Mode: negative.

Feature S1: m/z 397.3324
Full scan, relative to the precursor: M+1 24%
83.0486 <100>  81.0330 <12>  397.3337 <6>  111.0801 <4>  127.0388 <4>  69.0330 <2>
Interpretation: Ion C24H45O4-, likely [M-H]- of C24H46O4; structure open. Some main peaks are unassigned, so the spectrum may be mixed. Eluted at 2.8 min. CE 32.5.

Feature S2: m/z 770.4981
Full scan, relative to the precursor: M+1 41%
255.2330 <100>[C16H31O2-]  281.2470 <32>[C18H33O2-]  167.1064 <32>[C10H15O2-]  335.2227 <27>[C20H31O4-]  78.9576 <21>  140.0103 <21>[C6H4O4-•]  196.0386 <19>  215.9304 <17>  261.0239 <16>
Interpretation: A weak lead: PE 36:4;O2, C41H74NO10P, [M-H]-. (p = 0.67). Eluted at 2.8 min. CE 32.5.

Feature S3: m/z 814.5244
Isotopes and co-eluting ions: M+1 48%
283.2645 <100>[C18H35O2-]  351.2180 <39>  140.0111 <33>[C2H7NO4P-]  480.3093 <28>[C23H47NO7P-]  625.2680 <22>  500.6102 <21>  103.9538 <21>  223.1711 <20>  84.0695 <17>
Interpretation: Likely the lipid PE 38:4;O3 (C43H78NO11P, [M-H]-). (p = 0.72). Eluted at 2.8 min. CE 32.5.

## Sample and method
Species: Homo sapiens
Acquired on: Thermo Q Exactive Orbitrap
Study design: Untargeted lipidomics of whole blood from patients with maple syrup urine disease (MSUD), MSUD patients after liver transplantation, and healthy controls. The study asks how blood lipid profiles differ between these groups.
Material: whole blood
Extract: methanol
Clinical group: healthy control
Method: reversed-phase C18, negative mode
Sample: sample source: Whole blood
Dataset: Untargeted lipidomics characterization of blood samples from patients with maple syrup urine disease (MSUD) in comparison to healthy controls
Accession: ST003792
